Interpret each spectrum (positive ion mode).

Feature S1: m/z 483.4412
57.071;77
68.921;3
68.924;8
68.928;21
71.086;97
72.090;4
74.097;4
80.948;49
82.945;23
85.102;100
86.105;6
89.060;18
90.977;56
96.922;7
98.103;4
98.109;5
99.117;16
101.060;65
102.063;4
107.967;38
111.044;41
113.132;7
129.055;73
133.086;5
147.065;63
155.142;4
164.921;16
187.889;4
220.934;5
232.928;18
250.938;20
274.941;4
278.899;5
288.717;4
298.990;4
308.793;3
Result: Ion C30H59O4+, likely [M+H]+ of C30H58O4; structure open. Likely class: Fatty Acyls. Estimated probability 0.78. Elutes at 20.6 min.
Annotated peaks: 57.071 = C4H9+; 71.086 = C5H11+; 85.102 = C6H13+; 99.117 = C7H15+; 101.060 = C5H9O2+; 111.044 = C6H7O2+; 113.132 = C8H17+; 129.055 = C6H9O3+; 147.065 = C6H11O4+
Candidates for C30H58O4 [M+H]+, with the chance of each: bis(10-methylundecyl) hexanedioate, CC(C)CCCCCCCCCOC(=O)CCCCC(=O)OCCCCCCCCCC(C)C 0.18; didodecyl hexanedioate, CCCCCCCCCCCCOC(=O)CCCCC(=O)OCCCCCCCCCCCC 0.11; none of these 0.71

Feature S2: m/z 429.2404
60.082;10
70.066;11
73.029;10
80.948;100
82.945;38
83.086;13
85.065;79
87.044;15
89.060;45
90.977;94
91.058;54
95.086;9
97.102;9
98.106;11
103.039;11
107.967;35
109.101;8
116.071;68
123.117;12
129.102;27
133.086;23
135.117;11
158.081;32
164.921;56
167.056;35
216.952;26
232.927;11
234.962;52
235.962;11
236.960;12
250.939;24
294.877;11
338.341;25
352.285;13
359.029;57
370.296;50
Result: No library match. No formula scored well. Low-mass fragments fit 135.117 C10H15+, 133.086 C6H13O3+, 129.102 C6H13N2O+, 116.071 C5H10NO2+, 109.101 C8H13+, 103.039 C4H7O3+, 97.102 C7H13+, 95.086 C7H11+, 89.060 C4H9O2+, 87.044 C4H7O2+, 85.065 C5H9O+, 83.086 C6H11+, 73.029 C3H5O2+, 60.082 C3H10N+. Often a marker: 133.086 (polyethylene glycol unit), 89.060 (polyethylene glycol unit); isomers are possible. Elutes at 20.8 min.

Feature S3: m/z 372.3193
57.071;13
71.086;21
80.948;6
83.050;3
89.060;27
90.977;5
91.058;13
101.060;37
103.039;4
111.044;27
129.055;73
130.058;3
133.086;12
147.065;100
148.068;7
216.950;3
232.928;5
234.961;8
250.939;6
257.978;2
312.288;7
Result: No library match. No formula scored well. Low-mass fragments fit 133.086 C6H13O3+, 129.055 C6H9O3+, 111.044 C6H7O2+, 101.060 C5H9O2+, 89.060 C4H9O2+, 71.086 C5H11+. Often a marker: 89.060 (polyethylene glycol unit); isomers are possible. Elutes at 20.8 min.

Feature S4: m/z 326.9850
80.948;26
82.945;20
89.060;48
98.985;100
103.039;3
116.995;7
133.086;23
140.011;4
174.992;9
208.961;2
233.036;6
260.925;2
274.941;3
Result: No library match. No formula scored well. Low-mass fragments fit 89.060 C4H9O2+. Often a marker: 89.060 (polyethylene glycol unit); isomers are possible. Elutes at 20.8 min.

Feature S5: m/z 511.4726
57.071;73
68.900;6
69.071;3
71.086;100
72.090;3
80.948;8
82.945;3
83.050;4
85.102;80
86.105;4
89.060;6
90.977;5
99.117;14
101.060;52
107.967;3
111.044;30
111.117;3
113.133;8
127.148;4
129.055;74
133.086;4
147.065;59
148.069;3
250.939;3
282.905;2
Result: The ion is C32H63O4+. Likely class: Fatty Acyls. A better scan would help confirm this. Estimated probability 0.93. Elutes at 20.8 min.
Annotated peaks: 57.071 = C4H9+; 71.086 = C5H11+; 85.102 = C6H13+; 99.117 = C7H15+; 101.060 = C5H9O2+; 111.044 = C6H7O2+; 113.133 = C8H17+; 129.055 = C6H9O3+; 147.065 = C6H11O4+

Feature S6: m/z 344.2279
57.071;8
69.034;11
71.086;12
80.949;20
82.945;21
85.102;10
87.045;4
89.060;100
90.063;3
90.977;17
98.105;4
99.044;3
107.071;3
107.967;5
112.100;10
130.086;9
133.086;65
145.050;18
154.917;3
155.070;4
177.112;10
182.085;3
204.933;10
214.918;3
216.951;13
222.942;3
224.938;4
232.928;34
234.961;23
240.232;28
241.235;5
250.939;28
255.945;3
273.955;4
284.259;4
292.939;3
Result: [M+NH4]+ of C14H30O8; best candidate, uncertain: heptaethylene glycol, OCCOCCOCCOCCOCCOCCOCCO. Likely class: Organooxygen compounds. Estimated probability 0.67. Elutes at 20.8 min.
Annotated peaks: 57.071 = C4H9+; 69.034 = C4H5O+; 71.086 = C5H11+; 85.102 = C6H13+; 89.060 = C4H9O2+; 133.086 = C6H13O3+; 145.050 = C6H9O4+; 177.112 = C8H17O4+
Candidates for C14H30O8 [M+NH4]+, with the chance of each: heptaethylene glycol, OCCOCCOCCOCCOCCOCCOCCO 0.67; none of these 0.33

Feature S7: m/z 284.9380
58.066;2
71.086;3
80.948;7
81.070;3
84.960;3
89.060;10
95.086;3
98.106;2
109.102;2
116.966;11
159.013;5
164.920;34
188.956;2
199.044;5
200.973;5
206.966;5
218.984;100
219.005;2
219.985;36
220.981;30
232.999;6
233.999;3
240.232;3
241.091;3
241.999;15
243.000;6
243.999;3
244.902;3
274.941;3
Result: Likely inorganic or metal-containing ion. Estimated probability 0.80. Elutes at 20.9 min.

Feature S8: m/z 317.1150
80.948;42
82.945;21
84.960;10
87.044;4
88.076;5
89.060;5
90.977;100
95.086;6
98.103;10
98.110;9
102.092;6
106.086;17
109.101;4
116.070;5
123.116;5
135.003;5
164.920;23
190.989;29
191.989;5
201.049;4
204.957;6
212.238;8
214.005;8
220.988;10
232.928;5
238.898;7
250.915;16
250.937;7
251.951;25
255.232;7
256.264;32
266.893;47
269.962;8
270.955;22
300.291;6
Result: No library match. No formula scored well. Low-mass fragments fit 106.086 C4H12NO2+, 102.092 C5H12NO+, 95.086 C7H11+, 88.076 C4H10NO+. Elutes at 21.0 min.

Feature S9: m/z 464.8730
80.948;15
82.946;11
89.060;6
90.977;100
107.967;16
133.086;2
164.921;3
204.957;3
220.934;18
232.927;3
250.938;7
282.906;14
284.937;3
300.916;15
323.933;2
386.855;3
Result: Likely inorganic or metal-containing ion. Estimated probability 0.80. Elutes at 21.0 min.

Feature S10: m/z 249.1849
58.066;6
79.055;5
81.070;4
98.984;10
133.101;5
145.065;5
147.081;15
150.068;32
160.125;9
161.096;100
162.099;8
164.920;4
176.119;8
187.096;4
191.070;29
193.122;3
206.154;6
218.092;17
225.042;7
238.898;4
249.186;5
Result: Ion C16H25O2+, likely [M+H]+ of C16H24O2; structure open. Estimated probability 0.82. Elutes at 21.0 min.
Annotated peaks: 79.055 = C6H7+; 81.070 = C6H9+; 133.101 = C10H13+; 147.081 = C10H11O+; 150.068 = C9H10O2+•; 161.096 = C11H13O+; 249.186 = C16H25O2+ precursor

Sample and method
Source: Mus musculus
MS platform: Q Exactive Plus
Sample metadata: material: cells; treatment: acetamiprid; strain: Neuro-2a
Dataset: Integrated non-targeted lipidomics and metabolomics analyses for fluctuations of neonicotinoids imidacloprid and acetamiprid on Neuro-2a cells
